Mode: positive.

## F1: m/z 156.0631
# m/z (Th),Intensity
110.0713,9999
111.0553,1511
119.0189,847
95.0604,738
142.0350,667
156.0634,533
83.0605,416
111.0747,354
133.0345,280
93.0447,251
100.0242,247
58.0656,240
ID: Ion formula probably C5H11NNaO3+. Elutes at 0.3 min.

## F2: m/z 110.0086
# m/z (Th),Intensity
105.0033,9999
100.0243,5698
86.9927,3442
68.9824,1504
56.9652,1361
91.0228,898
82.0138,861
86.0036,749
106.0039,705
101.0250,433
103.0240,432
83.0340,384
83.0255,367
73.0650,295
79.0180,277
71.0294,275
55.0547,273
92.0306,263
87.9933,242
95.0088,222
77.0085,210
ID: Probably not a sample metabolite as such: magnesium adduct ion, MgC3H4NO2+. Confidence 0.82. Elutes at 0.3 min.

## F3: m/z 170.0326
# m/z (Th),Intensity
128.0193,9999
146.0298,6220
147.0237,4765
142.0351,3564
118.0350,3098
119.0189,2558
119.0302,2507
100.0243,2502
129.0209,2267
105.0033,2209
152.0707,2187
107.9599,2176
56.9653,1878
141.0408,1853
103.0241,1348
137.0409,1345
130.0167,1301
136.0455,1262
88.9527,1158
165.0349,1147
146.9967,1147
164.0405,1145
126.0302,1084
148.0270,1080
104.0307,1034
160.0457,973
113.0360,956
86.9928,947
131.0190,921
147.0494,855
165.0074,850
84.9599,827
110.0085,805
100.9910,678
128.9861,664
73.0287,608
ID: Composition C4H9KN3O2+; not identified further. Another ion of the same compound would help confirm this. Some main peaks are unassigned, so the spectrum may be mixed. Elutes at 0.3 min.

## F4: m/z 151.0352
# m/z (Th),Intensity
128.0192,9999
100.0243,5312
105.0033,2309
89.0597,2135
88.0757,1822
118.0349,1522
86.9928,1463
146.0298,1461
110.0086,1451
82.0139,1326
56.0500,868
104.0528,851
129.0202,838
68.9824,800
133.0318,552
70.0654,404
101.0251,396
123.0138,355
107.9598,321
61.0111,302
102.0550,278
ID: Probably not a sample metabolite as such: magnesium adduct ion, MgC5H7N2O2+. Confidence 0.79. Elutes at 0.3 min.

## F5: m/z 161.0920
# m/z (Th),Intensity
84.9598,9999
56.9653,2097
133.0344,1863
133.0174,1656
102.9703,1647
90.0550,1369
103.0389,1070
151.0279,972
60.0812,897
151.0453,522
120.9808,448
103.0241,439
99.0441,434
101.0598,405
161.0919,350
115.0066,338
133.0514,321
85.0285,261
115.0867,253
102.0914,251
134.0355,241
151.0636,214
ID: Ion C6H13N2O3+, likely [M+H]+ of C6H12N2O3; structure open. Some main peaks are unassigned, so the spectrum may be mixed. Elutes at 0.3 min.

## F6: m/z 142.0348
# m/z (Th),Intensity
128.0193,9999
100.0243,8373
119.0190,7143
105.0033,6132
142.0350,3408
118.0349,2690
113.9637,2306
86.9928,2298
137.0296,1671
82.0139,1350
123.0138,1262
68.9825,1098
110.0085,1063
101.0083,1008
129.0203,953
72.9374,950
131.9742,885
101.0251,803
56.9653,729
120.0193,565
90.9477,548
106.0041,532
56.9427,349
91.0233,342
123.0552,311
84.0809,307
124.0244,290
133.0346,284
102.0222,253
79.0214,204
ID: Probably not a sample metabolite as such: magnesium adduct ion, MgC4H8NO3+. Confidence 0.70. Elutes at 0.3 min.

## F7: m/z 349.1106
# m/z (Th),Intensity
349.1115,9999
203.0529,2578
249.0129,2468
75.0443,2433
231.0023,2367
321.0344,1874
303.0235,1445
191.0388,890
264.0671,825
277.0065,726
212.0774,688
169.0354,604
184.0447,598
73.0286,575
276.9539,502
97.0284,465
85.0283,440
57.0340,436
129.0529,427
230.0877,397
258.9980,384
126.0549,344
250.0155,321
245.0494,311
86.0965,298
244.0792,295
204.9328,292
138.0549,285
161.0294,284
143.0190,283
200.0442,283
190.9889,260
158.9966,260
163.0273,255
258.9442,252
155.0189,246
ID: Precursor loses C6H10O4 to 203.0529. Low-mass fragments fit 138.0549 C7H8NO2+, 126.0549 C6H8NO2+, 97.0284 C5H5O2+, 86.0965 C5H12N+, 85.0283 C4H5O2+, 75.0443 C3H7O2+, 73.0286 C3H5O2+, 57.0340 C3H5O+. Elutes at 0.3 min.

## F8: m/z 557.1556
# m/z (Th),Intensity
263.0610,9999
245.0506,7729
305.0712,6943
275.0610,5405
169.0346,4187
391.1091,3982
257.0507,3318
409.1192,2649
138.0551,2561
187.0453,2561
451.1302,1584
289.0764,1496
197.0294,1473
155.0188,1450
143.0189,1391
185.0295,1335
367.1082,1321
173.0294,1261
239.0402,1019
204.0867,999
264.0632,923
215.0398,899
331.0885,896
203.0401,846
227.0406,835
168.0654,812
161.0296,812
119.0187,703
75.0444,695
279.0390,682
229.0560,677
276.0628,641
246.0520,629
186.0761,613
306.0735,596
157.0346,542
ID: Low-mass fragments fit 168.0654 C8H10NO3+, 138.0551 C7H8NO2+, 75.0444 C3H7O2+. Elutes at 0.3 min.

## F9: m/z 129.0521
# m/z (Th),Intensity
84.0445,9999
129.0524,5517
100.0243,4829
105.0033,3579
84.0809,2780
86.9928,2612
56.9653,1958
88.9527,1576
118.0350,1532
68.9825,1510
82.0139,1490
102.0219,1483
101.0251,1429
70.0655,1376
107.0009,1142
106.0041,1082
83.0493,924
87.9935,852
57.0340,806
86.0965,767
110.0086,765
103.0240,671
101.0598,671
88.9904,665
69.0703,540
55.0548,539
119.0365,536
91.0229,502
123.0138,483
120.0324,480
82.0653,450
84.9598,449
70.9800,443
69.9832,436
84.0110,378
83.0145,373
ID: Low-mass fragments fit 84.0445 C4H6NO+, 57.0340 C3H5O+. Often a marker: 84.0445 (glutamate or glutamine fragment); isomers are possible. Elutes at 0.3 min.

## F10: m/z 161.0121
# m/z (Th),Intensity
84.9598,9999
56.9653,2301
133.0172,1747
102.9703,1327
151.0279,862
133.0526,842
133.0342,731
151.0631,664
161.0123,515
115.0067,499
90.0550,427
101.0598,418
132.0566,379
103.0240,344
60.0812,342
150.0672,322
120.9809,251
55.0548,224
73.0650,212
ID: Probably not a sample metabolite as such: calcium adduct ion, CaC4H9O4+. Confidence 0.79. Elutes at 0.4 min.

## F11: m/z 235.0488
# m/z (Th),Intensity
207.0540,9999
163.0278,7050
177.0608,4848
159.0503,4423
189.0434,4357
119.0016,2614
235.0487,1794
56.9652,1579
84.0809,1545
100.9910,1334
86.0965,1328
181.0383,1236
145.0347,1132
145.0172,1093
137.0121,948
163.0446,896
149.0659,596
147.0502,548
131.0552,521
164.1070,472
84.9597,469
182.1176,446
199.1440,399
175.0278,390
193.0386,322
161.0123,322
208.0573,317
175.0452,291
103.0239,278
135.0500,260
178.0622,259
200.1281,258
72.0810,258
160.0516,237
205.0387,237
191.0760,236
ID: Likely metal adduct ion. Confidence 0.90. Elutes at 0.4 min.

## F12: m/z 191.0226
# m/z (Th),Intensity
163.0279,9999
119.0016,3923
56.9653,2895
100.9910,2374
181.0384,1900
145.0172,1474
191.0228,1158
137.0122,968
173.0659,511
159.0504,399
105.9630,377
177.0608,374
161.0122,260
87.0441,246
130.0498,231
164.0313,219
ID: Probably not a sample metabolite as such: calcium adduct ion, CaC5H11O5+. Confidence 0.94. Elutes at 0.4 min.

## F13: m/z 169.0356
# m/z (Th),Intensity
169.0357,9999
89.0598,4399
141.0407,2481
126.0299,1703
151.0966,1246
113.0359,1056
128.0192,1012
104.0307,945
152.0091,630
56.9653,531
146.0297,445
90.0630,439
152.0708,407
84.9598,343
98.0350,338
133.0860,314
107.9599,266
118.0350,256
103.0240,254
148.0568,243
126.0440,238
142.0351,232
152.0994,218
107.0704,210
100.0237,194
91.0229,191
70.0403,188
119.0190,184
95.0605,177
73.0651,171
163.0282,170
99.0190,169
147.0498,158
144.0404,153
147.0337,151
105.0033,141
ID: Composition C5H5N4O3+; not identified further. Elutes at 0.4 min.

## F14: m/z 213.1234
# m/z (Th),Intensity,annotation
70.0654,9999,C4H8N+
213.1235,3437,C10H17N2O3+ (precursor)
116.0706,2851,C5H10NO2+ (loss of C5H7NO)
89.0597,489,C4H9O2+
ID: Likely Pro-Pro, O=C(O)C1CCCN1C(=O)C1CCCN1 or a close isomer (C10H16N2O3, [M+H]+). Likely class: Carboxylic acids and derivatives. Confidence 0.74. Elutes at 0.4 min.
Chance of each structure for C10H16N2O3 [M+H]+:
Pro-Pro, O=C(O)C1CCCN1C(=O)C1CCCN1, p=0.74
not listed, p=0.26

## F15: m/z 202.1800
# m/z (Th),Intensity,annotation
202.1801,9999,C11H24NO2+ (precursor)
102.0914,5229,C5H12NO+
62.0605,1933,C2H8NO+
86.0965,1838,C5H12N+
131.0553,1313,
149.0660,1231,
179.0579,1224,
100.0757,1123,C5H10NO+
116.0706,1113,C5H10NO2+ (loss of C6H14)
161.0479,1062,
84.9598,1044,
56.9653,821,
84.0809,729,C5H10N+
171.0629,649,
133.0172,621,
179.0226,491,
161.0121,466,
151.0277,460,
105.0033,459,
70.0654,453,C4H8N+
184.1331,449,
131.0189,395,
161.0295,366,
157.0348,364,
151.0632,350,
174.0612,337,
133.0526,336,
60.0448,333,C2H6NO+
175.0452,330,
159.0504,317,
178.0623,309,
156.1384,306,C9H18NO+ (loss of C2H6O)
85.0649,305,C5H9O+
160.0515,294,
128.1070,278,C7H14NO+ (loss of C4H10O)
123.1168,274,C9H15+ (loss of C2H9NO2)
ID: Ion C11H24NO2+, likely [M+H]+ of C11H23NO2; structure open. Confidence 0.81. Elutes at 0.4 min.
Chance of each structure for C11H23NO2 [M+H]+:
4-Hydroxy-1-(2-hydroxyethyl)-2,2,6,6-tetramethylpiperidine, CC1(C)CC(O)CC(C)(C)N1CCO, p=0.10
not listed, p=0.90

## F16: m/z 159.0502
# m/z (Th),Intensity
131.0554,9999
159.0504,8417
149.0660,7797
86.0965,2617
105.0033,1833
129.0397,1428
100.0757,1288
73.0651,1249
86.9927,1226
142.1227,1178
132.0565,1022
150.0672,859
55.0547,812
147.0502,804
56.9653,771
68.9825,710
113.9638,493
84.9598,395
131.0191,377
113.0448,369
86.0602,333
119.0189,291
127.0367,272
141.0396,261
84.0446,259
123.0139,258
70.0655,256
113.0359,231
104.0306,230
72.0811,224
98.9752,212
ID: Precursor loses CO to 131.0554, CH2O to 129.0397. Elutes at 0.4 min.

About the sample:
Sample origin: Homo sapiens
Acquired on: Q Exactive
Study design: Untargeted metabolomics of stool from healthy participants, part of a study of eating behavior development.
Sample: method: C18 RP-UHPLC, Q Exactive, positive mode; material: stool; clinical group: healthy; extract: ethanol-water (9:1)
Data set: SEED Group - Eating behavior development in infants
Tags: Metabolomics
